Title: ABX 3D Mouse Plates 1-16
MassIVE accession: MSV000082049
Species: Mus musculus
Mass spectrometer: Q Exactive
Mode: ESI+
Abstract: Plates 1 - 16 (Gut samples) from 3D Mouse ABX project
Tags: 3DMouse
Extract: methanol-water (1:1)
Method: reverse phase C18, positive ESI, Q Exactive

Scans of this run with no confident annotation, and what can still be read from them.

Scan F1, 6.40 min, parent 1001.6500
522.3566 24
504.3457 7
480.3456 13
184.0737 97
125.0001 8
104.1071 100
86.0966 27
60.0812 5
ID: Fragments with one fitting formula: 104.1071 C5H14NO+, 86.0966 C5H12N+, 60.0812 C3H10N+. Possible markers: 104.1071 (choline).

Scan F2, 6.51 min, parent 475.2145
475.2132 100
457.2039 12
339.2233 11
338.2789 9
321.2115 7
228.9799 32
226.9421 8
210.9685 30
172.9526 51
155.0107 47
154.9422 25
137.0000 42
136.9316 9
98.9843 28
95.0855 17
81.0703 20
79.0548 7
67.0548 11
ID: Precursor loses H2O to 457.2039. Fragments with one fitting formula: 95.0855 C7H11+, 81.0703 C6H9+, 79.0548 C6H7+, 67.0548 C5H7+.

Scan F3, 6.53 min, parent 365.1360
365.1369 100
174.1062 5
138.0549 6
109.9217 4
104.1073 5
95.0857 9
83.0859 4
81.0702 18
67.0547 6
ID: Ion formula probably C20H22NaO5+. A better scan would help confirm this. Estimated probability 0.72.
Peaks:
  365.1369 C20H22NaO5+ precursor
  95.0857 C7H11+
  83.0859 C6H11+
  81.0702 C6H9+
  67.0547 C5H7+

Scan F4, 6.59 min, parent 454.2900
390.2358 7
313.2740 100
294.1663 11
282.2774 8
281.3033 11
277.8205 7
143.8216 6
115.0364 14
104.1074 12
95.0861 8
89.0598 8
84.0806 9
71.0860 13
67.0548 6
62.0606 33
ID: Fragments with one fitting formula: 104.1074 C5H14NO+, 95.0861 C7H11+, 89.0598 C4H9O2+, 84.0806 C5H10N+, 71.0860 C5H11+, 67.0548 C5H7+, 62.0606 C2H8NO+.

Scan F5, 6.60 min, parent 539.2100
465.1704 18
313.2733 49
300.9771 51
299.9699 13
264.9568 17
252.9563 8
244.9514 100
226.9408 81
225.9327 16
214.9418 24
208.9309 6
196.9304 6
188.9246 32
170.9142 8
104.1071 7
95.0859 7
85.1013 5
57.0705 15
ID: Fragments with one fitting formula: 104.1071 C5H14NO+, 95.0859 C7H11+, 85.1013 C6H13+, 57.0705 C4H9+.

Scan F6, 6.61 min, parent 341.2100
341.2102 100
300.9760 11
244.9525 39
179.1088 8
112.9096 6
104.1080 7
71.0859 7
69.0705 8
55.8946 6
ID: Ion formula probably C20H30NaO3+. A better scan would help confirm this.

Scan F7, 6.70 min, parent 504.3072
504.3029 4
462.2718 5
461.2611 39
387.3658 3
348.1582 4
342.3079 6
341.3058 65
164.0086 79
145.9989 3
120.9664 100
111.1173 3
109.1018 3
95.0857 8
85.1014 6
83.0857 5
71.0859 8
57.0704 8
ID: The ion is C23H48NNaO7P+. Likely class: Glycerophospholipids. Estimated probability 1.00.
Peaks:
  504.3029 C23H48NNaO7P+ precursor
  341.3058 C21H41O3+
  164.0086 C2H8NNaO4P+
  95.0857 C7H11+
  85.1014 C6H13+
  83.0857 C6H11+
  71.0859 C5H11+
  57.0704 C4H9+

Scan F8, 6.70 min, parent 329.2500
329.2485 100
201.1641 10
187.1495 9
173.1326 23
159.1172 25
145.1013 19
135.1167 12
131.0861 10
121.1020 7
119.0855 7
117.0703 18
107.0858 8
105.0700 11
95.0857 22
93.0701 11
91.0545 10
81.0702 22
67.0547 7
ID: Probably FA 22:5;O, C22H34O3, as [M+H-H2O]+. Estimated probability 0.80.
Peaks:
  329.2485 C22H33O2+ precursor
  201.1641 C15H21+
  187.1495 C14H19+
  173.1326 C13H17+
  159.1172 C12H15+
  145.1013 C11H13+
  135.1167 C10H15+
  131.0861 C10H11+
  121.1020 C9H13+
  119.0855 C9H11+
  117.0703 C9H9+
  107.0858 C8H11+
  105.0700 C8H9+
  95.0857 C7H11+
  93.0701 C7H9+
  91.0545 C7H7+
  81.0702 C6H9+
  67.0547 C5H7+
